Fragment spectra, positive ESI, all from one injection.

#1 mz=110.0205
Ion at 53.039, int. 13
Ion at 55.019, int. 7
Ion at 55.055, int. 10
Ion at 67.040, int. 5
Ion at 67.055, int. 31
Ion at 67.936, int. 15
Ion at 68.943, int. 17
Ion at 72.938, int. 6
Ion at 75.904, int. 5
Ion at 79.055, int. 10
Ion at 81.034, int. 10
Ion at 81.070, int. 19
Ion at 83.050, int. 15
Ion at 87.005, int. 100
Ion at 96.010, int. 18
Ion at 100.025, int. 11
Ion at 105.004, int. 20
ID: Likely magnesium adduct ion: MgC2H4N3O+. This scan alone may not settle the call. Confidence 0.89. Retention time: 86 s.

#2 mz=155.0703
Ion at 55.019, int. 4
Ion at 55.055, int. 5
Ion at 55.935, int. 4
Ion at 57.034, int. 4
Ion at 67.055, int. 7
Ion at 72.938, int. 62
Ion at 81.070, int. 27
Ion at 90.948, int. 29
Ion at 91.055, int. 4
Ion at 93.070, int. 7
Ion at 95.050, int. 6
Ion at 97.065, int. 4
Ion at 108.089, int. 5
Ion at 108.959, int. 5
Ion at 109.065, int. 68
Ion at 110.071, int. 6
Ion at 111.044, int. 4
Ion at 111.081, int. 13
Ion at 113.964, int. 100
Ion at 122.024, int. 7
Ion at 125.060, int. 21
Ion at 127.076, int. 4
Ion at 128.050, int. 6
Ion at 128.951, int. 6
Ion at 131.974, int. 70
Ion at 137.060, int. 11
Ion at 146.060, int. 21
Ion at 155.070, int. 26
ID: Peaks explained: 125.060 C7H9O2+, 109.065 C7H9O+, 81.070 C6H9+. Ion formula C8H11O3+; adduct and structure open. Some main peaks are unassigned, so the spectrum may be mixed. Retention time: 69 s.

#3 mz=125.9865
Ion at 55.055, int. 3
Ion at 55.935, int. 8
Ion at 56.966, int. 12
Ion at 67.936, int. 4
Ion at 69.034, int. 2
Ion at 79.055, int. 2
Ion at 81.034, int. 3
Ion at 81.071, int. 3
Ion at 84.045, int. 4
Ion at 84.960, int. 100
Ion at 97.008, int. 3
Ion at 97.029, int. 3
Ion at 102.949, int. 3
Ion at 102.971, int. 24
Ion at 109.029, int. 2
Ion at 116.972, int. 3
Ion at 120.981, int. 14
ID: Likely calcium adduct ion: CaC3H4NO2+. Confidence 0.65. Retention time: 75 s.

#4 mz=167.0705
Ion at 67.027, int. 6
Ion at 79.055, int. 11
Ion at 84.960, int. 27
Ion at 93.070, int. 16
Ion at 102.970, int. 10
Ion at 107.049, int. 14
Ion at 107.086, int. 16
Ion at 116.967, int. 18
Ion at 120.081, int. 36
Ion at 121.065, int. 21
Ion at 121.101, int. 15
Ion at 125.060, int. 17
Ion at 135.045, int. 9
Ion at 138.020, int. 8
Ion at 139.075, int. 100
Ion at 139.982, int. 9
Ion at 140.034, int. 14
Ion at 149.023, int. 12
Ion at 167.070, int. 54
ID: Precursor loses CO to 139.075, C2H2O to 125.060, CH2O2 to 121.065, C2H2O3 to 93.070. By mass alone: 125.060 C7H9O2+, 121.065 C8H9O+, 107.086 C8H11+, 107.049 C7H7O+, 93.070 C7H9+, 79.055 C6H7+. Retention time: 86 s.

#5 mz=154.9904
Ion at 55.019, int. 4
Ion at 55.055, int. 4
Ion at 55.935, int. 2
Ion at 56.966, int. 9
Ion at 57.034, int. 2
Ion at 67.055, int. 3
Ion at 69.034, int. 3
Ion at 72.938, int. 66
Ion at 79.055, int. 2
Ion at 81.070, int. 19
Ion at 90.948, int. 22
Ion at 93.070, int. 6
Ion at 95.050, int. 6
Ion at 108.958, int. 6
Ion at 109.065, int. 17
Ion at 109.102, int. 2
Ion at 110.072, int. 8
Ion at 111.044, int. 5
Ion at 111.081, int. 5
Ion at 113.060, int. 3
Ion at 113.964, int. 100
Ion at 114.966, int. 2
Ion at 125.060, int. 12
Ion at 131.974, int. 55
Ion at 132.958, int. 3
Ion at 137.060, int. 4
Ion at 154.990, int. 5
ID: Reads as inorganic or metal-containing ion. Confidence 0.80. Retention time: 46 s.

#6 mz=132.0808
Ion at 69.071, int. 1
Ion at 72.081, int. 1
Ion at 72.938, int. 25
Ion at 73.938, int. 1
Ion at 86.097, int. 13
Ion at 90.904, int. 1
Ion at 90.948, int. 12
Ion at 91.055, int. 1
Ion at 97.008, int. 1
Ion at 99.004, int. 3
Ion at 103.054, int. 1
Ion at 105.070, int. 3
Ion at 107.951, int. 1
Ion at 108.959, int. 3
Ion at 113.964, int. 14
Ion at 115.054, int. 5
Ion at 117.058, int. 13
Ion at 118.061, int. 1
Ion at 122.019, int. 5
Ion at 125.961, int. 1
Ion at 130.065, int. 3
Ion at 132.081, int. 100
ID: Main product ions: 115.054 C9H7+, 105.070 C8H9+, 91.055 C7H7+. Best ion formula, uncertain: C9H10N+. Retention time: 50 s.

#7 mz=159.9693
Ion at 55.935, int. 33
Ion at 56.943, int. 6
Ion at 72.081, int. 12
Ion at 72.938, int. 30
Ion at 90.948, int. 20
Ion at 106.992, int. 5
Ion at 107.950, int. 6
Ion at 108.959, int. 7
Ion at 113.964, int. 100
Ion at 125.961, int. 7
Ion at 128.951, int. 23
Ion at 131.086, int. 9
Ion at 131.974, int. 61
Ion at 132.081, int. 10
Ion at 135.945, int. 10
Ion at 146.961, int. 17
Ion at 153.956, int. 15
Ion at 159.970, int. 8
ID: Reads as inorganic or metal-containing ion. Confidence 0.80. Retention time: 79 s.

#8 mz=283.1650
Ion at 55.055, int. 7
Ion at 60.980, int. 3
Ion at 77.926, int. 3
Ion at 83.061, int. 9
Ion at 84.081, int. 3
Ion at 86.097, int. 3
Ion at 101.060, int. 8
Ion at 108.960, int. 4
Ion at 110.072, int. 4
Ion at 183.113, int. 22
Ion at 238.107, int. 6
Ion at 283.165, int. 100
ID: Best ion formula, uncertain: C14H23N2O4+. Confidence 0.62. Retention time: 49 s.
Candidates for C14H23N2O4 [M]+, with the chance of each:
Cc1n(CCCCC(=O)O)cc[n+]1CCCCC(=O)O (in silico) (16%)
other (84%)

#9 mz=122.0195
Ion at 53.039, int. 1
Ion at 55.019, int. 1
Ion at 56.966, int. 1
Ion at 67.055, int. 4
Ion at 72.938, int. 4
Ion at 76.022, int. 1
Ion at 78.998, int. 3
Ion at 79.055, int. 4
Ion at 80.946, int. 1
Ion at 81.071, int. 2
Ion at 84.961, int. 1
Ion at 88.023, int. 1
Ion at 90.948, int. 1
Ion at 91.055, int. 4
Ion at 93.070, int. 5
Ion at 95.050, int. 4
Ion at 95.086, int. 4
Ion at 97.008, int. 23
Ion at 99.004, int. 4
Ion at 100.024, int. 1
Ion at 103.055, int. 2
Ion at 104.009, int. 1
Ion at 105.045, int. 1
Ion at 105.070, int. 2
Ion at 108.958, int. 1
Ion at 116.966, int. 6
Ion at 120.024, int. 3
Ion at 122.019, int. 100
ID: Not annotated. Retention time: 83 s.

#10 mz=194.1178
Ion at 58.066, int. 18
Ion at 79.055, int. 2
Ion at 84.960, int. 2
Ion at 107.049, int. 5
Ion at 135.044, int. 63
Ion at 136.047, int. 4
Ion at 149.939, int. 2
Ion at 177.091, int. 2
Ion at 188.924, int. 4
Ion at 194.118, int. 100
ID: [M]+ of C11H16NO2; best candidate, uncertain: (4-carboxyphenyl)methyl-trimethylazanium, C[N+](C)(C)Cc1ccc(C(=O)O)cc1. Confidence 0.57. Retention time: 67 s.
Candidates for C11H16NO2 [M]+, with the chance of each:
(4-carboxyphenyl)methyl-trimethylazanium, C[N+](C)(C)Cc1ccc(C(=O)O)cc1 (57%)
(3-carboxyphenyl)methyl-trimethylazanium, C[N+](C)(C)Cc1cccc(C(=O)O)c1 (6%)
other (37%)

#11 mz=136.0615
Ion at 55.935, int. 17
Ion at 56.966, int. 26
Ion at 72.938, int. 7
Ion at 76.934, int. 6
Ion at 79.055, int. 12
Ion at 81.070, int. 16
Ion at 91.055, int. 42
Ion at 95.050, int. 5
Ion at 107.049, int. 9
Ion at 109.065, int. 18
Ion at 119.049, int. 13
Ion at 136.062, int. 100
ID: Best ion formula, uncertain: C5H6N5+. This scan alone may not settle the call. Retention time: 52 s.

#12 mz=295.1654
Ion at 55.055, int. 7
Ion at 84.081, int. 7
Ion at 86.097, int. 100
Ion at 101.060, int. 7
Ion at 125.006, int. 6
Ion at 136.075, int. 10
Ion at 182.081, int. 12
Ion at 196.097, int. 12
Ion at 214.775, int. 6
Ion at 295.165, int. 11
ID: [M+H]+ of C15H22N2O4; a weak lead is H-Leu-Tyr-OH, CC(C)CC(N)C(=O)NC(Cc1ccc(O)cc1)C(=O)O or something close to it. Likely class: Carboxylic acids and derivatives. Confidence 0.63. Retention time: 72 s.
Candidates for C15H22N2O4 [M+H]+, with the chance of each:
H-Leu-Tyr-OH, CC(C)CC(N)C(=O)NC(Cc1ccc(O)cc1)C(=O)O (63%)
Ile-Tyr, CCC(C)C(N)C(=O)NC(Cc1ccc(O)cc1)C(=O)O (11%)
other (26%)

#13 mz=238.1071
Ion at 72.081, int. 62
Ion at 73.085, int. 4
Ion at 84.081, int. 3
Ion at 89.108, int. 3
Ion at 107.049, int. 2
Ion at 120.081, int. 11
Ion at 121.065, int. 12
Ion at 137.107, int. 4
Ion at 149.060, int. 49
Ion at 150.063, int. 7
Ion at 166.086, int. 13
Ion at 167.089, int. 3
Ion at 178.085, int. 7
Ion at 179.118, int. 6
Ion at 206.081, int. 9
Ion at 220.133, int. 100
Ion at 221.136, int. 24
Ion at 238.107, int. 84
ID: Likely formula C12H15NO4 ([M+H]+, ion C12H16NO4+). This scan alone may not settle the call. Confidence 0.74. Retention time: 54 s.
Candidates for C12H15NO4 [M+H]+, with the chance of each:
3-hydroxypropionyl phenylalanine, O=C(CCO)NC(Cc1ccccc1)C(=O)O (10%)
other (90%)

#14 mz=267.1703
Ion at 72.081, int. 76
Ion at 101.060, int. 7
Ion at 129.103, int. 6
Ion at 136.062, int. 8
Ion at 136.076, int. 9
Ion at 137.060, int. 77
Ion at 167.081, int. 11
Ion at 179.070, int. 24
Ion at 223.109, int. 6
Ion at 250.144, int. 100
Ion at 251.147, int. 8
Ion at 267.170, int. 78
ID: Likely COc1cc(CCC(=O)NCCCCN)ccc1O (C14H22N2O3, [M+H]+). Likely class: Phenols. Confidence 0.76. Retention time: 47 s.
Candidates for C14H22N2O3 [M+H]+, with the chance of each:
COc1cc(CCC(=O)NCCCCN)ccc1O (76%)
other (24%)

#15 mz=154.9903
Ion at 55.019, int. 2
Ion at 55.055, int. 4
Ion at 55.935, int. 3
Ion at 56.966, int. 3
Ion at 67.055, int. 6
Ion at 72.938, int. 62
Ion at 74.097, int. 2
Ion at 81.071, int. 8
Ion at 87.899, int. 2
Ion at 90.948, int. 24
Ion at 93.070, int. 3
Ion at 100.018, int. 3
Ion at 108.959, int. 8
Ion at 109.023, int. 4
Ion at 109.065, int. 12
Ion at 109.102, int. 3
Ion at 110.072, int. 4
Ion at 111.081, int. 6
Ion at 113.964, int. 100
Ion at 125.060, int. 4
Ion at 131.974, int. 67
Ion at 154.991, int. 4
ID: Reads as inorganic or metal-containing ion. Confidence 0.80. Retention time: 85 s.

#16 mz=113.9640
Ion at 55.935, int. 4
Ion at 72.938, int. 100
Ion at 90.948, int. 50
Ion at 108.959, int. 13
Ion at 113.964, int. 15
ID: Likely iron adduct ion: FeC2H4NO+. Confidence 0.97. Retention time: 66 s.

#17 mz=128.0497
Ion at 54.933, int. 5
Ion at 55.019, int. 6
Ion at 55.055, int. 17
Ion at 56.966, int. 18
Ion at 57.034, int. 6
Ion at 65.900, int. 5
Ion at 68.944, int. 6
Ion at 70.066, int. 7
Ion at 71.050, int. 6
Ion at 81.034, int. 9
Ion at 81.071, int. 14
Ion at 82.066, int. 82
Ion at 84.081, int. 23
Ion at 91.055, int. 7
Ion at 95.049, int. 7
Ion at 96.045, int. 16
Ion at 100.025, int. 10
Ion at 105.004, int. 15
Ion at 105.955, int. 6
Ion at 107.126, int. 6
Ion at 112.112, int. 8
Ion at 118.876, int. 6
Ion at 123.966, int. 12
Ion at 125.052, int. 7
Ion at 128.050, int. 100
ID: Best ion formula, uncertain: C9H6N+. This ion alone may not settle the call. Some main peaks are unassigned, so the spectrum may be mixed. Retention time: 67 s.

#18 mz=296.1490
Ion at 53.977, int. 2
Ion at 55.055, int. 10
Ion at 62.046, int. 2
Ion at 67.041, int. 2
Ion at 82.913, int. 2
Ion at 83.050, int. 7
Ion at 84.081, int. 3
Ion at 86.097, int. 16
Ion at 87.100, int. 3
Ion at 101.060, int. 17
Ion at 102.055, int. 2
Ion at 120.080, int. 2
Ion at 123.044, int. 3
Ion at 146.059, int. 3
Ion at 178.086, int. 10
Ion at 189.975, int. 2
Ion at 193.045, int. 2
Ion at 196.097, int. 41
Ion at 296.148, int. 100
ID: Peaks explained: 196.097 C10H14NO3+, 178.086 C10H12NO2+, 101.060 C5H9O2+, 86.097 C5H12N+, 83.050 C5H7O+, 55.055 C4H7+. Best ion formula, uncertain: C15H22NO5+. Confidence 0.83. Retention time: 61 s.

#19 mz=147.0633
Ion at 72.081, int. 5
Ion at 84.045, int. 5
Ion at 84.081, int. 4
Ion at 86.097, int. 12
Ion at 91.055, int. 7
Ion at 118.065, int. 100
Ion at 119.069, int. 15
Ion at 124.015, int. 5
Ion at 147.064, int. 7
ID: No annotation. Retention time: 48 s.

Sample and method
Species: Rattus norvegicus
Instrument: Q Exactive
Strain: Sprague Dawley
Treatment: prebiotic diet (GOS and polydextrose)
Material: feces
Latitude and longitude as deposited: 42.06 N, 87.67 W
Time: time point 2
Extract: methanol-water methanol-water (1:1)
Method: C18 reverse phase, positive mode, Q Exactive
Dataset: ONR Primary - Stool and Plasma
